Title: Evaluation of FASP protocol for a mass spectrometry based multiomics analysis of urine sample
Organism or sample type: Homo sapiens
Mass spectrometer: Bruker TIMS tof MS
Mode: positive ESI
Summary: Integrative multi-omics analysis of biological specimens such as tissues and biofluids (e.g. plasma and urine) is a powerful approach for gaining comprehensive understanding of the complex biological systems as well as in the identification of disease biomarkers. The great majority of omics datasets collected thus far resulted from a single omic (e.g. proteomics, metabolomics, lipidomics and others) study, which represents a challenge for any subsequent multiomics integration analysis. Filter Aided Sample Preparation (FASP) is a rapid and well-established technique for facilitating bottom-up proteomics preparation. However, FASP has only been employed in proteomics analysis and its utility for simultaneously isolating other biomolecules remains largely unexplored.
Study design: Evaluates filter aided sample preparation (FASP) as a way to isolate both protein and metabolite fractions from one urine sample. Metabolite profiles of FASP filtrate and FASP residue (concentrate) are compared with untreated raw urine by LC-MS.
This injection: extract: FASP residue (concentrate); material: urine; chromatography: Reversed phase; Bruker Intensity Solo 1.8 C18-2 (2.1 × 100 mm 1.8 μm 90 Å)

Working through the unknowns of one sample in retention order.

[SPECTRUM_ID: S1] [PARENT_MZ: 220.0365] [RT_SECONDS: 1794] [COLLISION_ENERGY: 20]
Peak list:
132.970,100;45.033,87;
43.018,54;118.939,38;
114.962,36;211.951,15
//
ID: Reads as inorganic or metal-containing ion. Confidence 0.65.

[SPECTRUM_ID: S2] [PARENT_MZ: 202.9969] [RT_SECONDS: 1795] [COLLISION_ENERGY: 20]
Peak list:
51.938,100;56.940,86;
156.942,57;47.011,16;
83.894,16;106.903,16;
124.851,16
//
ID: Reads as inorganic or metal-containing ion. Confidence 0.65.

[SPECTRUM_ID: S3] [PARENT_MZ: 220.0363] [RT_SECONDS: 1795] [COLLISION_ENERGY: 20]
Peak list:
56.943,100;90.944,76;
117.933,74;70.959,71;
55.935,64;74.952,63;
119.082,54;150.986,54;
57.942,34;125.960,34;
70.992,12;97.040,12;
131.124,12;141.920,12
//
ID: Reads as inorganic or metal-containing ion. Confidence 0.65.

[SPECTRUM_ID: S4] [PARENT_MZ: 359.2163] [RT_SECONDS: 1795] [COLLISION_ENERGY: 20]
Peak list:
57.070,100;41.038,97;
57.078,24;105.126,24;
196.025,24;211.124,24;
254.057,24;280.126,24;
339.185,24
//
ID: Small ions: 57.070 C4H9+, 41.038 C3H5+. No confident formula. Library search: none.

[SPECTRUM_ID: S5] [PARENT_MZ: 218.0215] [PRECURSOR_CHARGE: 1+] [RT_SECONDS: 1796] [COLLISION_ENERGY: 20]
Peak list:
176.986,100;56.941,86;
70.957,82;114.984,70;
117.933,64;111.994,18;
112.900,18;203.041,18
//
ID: Reads as inorganic or metal-containing ion. Confidence 0.80.

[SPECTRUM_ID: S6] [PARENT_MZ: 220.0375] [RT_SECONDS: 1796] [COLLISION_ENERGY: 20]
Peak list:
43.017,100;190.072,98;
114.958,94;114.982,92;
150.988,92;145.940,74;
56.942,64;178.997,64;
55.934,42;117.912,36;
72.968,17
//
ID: Probably not a sample metabolite as such: iron adduct ion, FeC7H16O4+. This scan alone may not settle the call. Confidence 0.74.

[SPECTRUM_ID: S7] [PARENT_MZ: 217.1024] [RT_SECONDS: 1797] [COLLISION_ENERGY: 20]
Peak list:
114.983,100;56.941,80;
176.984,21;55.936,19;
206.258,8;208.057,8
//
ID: Reads as inorganic or metal-containing ion. Confidence 0.80.

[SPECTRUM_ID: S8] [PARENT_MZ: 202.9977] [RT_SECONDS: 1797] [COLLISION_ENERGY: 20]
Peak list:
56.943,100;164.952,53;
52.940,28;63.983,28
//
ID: Reads as inorganic or metal-containing ion. Confidence 0.65.

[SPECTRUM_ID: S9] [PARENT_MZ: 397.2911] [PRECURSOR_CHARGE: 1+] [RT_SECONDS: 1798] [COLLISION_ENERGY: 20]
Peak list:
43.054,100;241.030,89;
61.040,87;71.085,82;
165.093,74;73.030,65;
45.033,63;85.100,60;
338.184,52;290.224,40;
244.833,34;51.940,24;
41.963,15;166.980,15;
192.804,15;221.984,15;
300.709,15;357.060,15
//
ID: Small ions: 85.100 C6H13+, 71.085 C5H11+, 45.033 C2H5O+, 43.054 C3H7+. No confident formula. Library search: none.

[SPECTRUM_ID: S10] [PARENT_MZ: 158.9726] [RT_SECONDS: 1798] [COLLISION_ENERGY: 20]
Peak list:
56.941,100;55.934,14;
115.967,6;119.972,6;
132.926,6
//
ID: Reads as inorganic or metal-containing ion. This scan alone may not settle the call. Confidence 0.77.

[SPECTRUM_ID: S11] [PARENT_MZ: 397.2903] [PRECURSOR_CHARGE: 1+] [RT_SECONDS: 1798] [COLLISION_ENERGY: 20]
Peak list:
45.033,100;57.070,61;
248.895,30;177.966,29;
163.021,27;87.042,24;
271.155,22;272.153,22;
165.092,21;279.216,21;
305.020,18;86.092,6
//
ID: Small ions: 57.070 C4H9+, 45.033 C2H5O+. Candidate ion formulas, none certain: C23H41O5+ (28% of fragment height). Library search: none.

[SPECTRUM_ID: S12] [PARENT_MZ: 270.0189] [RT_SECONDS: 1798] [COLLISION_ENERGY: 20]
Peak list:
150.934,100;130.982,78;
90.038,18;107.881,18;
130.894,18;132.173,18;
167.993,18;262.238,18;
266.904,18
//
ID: Reads as inorganic or metal-containing ion. Confidence 0.65.

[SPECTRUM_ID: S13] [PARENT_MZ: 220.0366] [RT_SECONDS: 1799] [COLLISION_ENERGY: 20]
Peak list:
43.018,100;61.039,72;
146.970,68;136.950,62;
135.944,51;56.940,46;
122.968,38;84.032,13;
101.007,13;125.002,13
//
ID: Probably not a sample metabolite as such: iron adduct ion, FeC7H16O4+. This scan alone may not settle the call. Confidence 0.71.

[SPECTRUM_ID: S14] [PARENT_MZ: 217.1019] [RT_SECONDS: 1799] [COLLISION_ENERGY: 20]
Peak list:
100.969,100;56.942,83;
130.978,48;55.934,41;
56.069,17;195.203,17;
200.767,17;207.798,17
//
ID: Reads as inorganic or metal-containing ion. This scan alone may not settle the call. Confidence 0.78.

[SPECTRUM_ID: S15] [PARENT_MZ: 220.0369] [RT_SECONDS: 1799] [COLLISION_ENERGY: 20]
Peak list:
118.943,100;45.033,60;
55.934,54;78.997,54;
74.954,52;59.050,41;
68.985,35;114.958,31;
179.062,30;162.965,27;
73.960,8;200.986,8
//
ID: Reads as inorganic or metal-containing ion. Confidence 0.65.

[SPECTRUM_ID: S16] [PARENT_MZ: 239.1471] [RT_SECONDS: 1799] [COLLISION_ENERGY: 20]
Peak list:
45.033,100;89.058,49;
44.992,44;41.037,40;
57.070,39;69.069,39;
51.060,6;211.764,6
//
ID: Ion formula probably C10H23O6+. This spectrum alone may not be enough to confirm it. Confidence 0.72.
Candidates for C10H22O6 [M+H]+, with the chance of each: pentaethylene glycol, OCCOCCOCCOCCOCCO 49%; other 51%
Fragment ions: 45.033 = C2H5O+; 57.070 = C4H9+; 69.069 = C5H9+; 89.058 = C4H9O2+

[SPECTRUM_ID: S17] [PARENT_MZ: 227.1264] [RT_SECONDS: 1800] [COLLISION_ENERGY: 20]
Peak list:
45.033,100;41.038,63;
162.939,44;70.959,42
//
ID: Ion formula probably C12H19O4+. This scan alone may not settle the call. Confidence 0.85.
Candidates for C12H18O4 [M+H]+, with the chance of each: (5-acetyloxy-2,2-dimethylpent-3-ynyl) propanoate, CCC(=O)OCC(C)(C)C#CCOC(C)=O 4%; 2-(cyclohexa-1,5-dien-1-ylmethoxy)oxane-3,5-diol, OC1COC(OCC2=CCCC=C2)C(O)C1 3%; (5-acetyloxy-2-bicyclo[2.2.1]heptanyl) propanoate, CCC(=O)OC1CC2CC1CC2OC(C)=O 3%; other 90%
Fragment ions: 41.038 = C3H5+; 45.033 = C2H5O+

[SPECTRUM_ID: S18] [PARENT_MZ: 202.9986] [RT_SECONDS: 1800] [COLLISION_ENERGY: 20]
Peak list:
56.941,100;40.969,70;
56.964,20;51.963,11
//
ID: Reads as inorganic or metal-containing ion. Confidence 0.65.

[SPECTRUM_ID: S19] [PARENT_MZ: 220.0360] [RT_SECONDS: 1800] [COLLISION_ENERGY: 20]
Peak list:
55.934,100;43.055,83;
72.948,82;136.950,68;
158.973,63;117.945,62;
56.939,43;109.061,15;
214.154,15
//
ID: Reads as inorganic or metal-containing ion. Confidence 0.65.
